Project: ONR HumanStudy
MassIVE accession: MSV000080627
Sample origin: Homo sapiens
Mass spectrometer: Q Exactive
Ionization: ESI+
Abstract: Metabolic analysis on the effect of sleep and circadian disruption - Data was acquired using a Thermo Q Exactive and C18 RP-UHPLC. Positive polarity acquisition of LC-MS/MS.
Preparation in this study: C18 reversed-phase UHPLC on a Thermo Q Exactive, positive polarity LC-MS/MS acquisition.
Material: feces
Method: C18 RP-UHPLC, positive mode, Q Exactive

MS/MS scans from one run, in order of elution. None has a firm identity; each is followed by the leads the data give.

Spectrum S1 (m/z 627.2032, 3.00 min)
89.060 [0.10] C4H9O2+
95.086 [0.02]
121.030 [0.07] C7H5O2+
133.087 [0.04] C6H13O3+
137.061 [0.03]
149.061 [0.02]
151.041 [0.06]
161.061 [0.02]
165.093 [0.02]
167.070 [0.11] C9H11O3+
181.049 [0.20] C9H9O4+
191.071 [0.04]
193.087 [0.02]
205.047 [1.00] C9H10NaO4+
206.053 [0.08]
207.068 [0.05]
209.083 [0.05]
218.057 [0.03]
219.066 [0.02]
232.074 [0.02]
249.077 [0.02]
311.085 [0.07]
317.141 [0.02]
319.153 [0.02]
333.065 [0.02]
415.144 [0.03]
429.158 [0.04]
627.204 [0.27] C30H36NaO13+ precursor
Result: Likely formula C30H36O13 ([M+Na]+, ion C30H36NaO13+). This ion alone may not settle the call.

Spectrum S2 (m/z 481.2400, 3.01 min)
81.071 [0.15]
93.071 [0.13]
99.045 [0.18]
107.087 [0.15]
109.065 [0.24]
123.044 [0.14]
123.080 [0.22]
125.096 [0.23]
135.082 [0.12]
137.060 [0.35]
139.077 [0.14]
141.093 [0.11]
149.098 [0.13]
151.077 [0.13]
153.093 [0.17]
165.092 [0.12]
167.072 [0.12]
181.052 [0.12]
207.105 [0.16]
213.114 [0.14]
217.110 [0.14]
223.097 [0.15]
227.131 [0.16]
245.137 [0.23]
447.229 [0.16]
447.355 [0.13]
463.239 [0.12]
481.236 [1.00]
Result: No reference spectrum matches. No formula scored well. Fragments with one fitting formula: 107.087 C8H11+, 93.071 C7H9+, 81.071 C6H9+.

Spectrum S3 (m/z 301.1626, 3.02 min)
79.054 [0.07] C6H7+
81.070 [0.08] C6H9+
83.085 [0.05] C6H11+
93.070 [0.12] C7H9+
95.085 [0.19] C7H11+
97.065 [0.04] C6H9O+
99.044 [0.07] C5H7O2+
107.049 [0.13] C7H7O+ (loss of C8H18O5)
107.085 [0.13] C8H11+ (loss of C7H14O6)
108.052 [0.05]
119.086 [0.07] C9H11+ (loss of C6H14O6)
121.065 [0.06] C8H9O+ (loss of C7H16O5)
121.101 [0.11]
125.060 [0.05] C7H9O2+ (loss of C8H16O4)
135.117 [0.38] C10H15+ (loss of C5H10O6)
136.120 [0.04]
137.060 [0.07] C8H9O2+ (loss of C7H16O4)
145.101 [0.19] C11H13+ (loss of C4H12O6)
151.039 [0.06] C8H7O3+ (loss of C7H18O3)
163.111 [0.64] C11H15O+ (loss of C4H10O5)
164.115 [0.09]
181.122 [0.15] C11H17O2+ (loss of C4H8O4)
209.117 [0.04] C12H17O3+ (loss of C3H8O3)
227.127 [1.00] C12H19O4+ (loss of C3H6O2)
228.131 [0.15]
265.142 [0.05] C15H21O4+ (loss of 2 H2O)
283.153 [0.32] C15H23O5+ (loss of H2O)
284.156 [0.06]
Result: Likely formula C15H24O6 ([M+H]+, ion C15H25O6+).

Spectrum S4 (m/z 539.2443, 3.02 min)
95.050 [0.05] C6H7O+
97.065 [0.04] C6H9O+
99.044 [0.07] C5H7O2+
99.081 [0.04] C6H11O+
107.086 [0.05] C8H11+
109.066 [0.09] C7H9O+
121.102 [0.05]
125.060 [0.05] C7H9O2+
137.060 [0.20] C8H9O2+
139.040 [0.04] C7H7O3+
149.097 [0.04] C10H13O+
151.039 [1.00] C8H7O3+
151.076 [0.05] C9H11O2+
163.076 [0.05] C10H11O2+
167.072 [0.10]
169.049 [0.15] C8H9O4+
181.049 [0.71] C9H9O4+
182.055 [0.05]
193.089 [0.04]
209.157 [0.12]
227.130 [0.05]
257.048 [0.09] C7H13O10+
340.136 [0.05]
395.208 [0.05] C21H31O7+ (loss of C4H9NaO4)
409.092 [0.17]
447.352 [0.05]
477.246 [0.29] C24H38NaO8+ (loss of CH2O3)
478.253 [0.05]
Result: Ion formula probably C25H40NaO11+. This spectrum alone may not be enough to confirm it.

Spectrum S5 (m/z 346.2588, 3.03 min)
59.049 [0.06] C3H7O+
60.045 [1.00] C2H6NO+
71.049 [0.07] C4H7O+
85.065 [0.05] C5H9O+
95.085 [0.06] C7H11+
99.044 [0.19] C5H7O2+
99.080 [0.06] C6H11O+
107.085 [0.07] C8H11+
123.080 [0.07]
125.060 [0.06] C7H9O2+
125.096 [0.14]
127.112 [0.07] C8H15O+
142.122 [0.09] C8H16NO+
155.106 [0.10] C9H15O2+ (loss of C9H21NO3)
160.133 [0.12] C8H18NO2+ (loss of C10H18O3)
173.117 [0.08] C9H17O3+ (loss of C9H19NO2)
189.112 [0.06] C9H17O4+ (loss of C9H19NO)
189.128 [0.06] C13H17O+ (loss of C5H19NO4)
196.133 [0.06]
211.133 [0.12]
211.168 [0.06] C13H23O2+ (loss of C5H13NO3)
225.112 [0.07]
275.200 [0.07] C18H27O2+ (loss of H9NO3)
293.174 [0.05]
293.210 [0.09] C18H29O3+ (loss of 2 H2O + NH3)
311.184 [0.07]
313.163 [0.06]
346.258 [0.18] C18H36NO5+ precursor
Result: Ion formula probably C18H36NO5+.

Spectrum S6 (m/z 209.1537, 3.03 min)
55.018 [0.18] C3H3O+ (loss of C10H18O)
71.049 [0.30] C4H7O+ (loss of C9H14O)
81.070 [0.25] C6H9+ (loss of C7H12O2)
83.049 [0.19] C5H7O+ (loss of C8H14O)
91.054 [0.18] C7H7+ (loss of C6H14O2)
93.033 [0.20] C6H5O+ (loss of C7H16O)
93.070 [0.54] C7H9+ (loss of C6H12O2)
95.049 [0.20] C6H7O+ (loss of C7H14O)
95.085 [0.22] C7H11+ (loss of C6H10O2)
99.044 [0.98] C5H7O2+ (loss of C8H14)
99.080 [0.68] C6H11O+ (loss of C7H10O)
106.041 [0.42]
107.085 [0.18] C8H11+ (loss of C5H10O2)
109.065 [0.22] C7H9O+ (loss of C6H12O)
109.101 [0.71] C8H13+ (loss of C5H8O2)
111.080 [0.22] C7H11O+ (loss of C6H10O)
121.065 [0.61] C8H9O+ (loss of C5H12O)
123.080 [0.25]
125.060 [0.21] C7H9O2+ (loss of C6H12)
127.075 [0.27] C7H11O2+ (loss of C6H10)
133.101 [0.47] C10H13+ (loss of C3H8O2)
135.080 [0.18]
149.060 [1.00]
151.111 [0.27] C10H15O+ (loss of C3H6O)
153.091 [0.82]
169.086 [0.23]
177.054 [0.43]
181.086 [0.17]
Result: Likely formula C13H20O2 ([M+H]+, ion C13H21O2+).
Possible structures for C13H20O2 [M+H]+ (probability): CC(=O)C=CC12OC1(C)CCCC2(C)C, p=0.17 | something else, p=0.83

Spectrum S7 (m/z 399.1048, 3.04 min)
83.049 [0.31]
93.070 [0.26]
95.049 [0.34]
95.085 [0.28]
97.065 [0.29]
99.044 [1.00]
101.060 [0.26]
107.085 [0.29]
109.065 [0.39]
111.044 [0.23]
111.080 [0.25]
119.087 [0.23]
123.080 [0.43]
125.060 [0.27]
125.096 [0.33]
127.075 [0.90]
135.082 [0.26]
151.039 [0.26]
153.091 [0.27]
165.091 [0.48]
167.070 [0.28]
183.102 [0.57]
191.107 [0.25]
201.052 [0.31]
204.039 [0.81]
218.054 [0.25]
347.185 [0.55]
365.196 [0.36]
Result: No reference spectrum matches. Formula candidates: C19H20NaO8+ (score 0.15, explains 90%). Fragments with one fitting formula: 107.085 C8H11+, 95.085 C7H11+, 93.070 C7H9+.

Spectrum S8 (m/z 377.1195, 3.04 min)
59.049 [0.14] C3H7O+
81.070 [0.14] C6H9+
95.049 [0.13] C6H7O+
95.085 [0.13] C7H11+
97.065 [0.11] C6H9O+
99.044 [0.23] C5H7O2+
101.059 [0.14] C5H9O2+
107.085 [0.18] C8H11+
109.065 [0.17] C7H9O+
123.044 [0.12] C7H7O2+
123.080 [0.14]
125.060 [0.16] C7H9O2+
125.096 [0.27]
127.075 [0.12] C7H11O2+
135.081 [0.12]
137.060 [0.13] C8H9O2+
143.106 [0.13] C8H15O2+
149.059 [0.12] C9H9O2+
151.039 [1.00] C8H7O3+
151.075 [0.14] C9H11O2+
153.054 [0.19] C8H9O3+
167.070 [0.19] C9H11O3+
178.062 [0.69]
179.069 [0.19] C10H11O3+ (loss of C9H10O5)
181.049 [0.38] C9H9O4+ (loss of C10H12O4)
189.115 [0.13]
195.065 [0.12] C10H11O4+ (loss of C9H10O4)
196.073 [0.44]
Result: Likely formula C19H20O8 ([M+H]+, ion C19H21O8+).
